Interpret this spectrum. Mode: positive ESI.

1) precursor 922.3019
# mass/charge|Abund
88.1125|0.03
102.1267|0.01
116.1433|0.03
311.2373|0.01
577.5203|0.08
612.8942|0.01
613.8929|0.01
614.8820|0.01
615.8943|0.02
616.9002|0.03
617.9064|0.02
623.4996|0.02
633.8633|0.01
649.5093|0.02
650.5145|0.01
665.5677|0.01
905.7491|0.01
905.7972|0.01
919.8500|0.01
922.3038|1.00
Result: Fragments with one fitting formula: 116.1433 C7H18N+, 102.1267 C6H16N+, 88.1125 C5H14N+. Elutes at 10.5 min.

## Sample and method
Source: Mus musculus
Material: macrophages
Genotype: wild type
Method: QTOF positive mode
Treatment: palmitate + oleate
Dataset: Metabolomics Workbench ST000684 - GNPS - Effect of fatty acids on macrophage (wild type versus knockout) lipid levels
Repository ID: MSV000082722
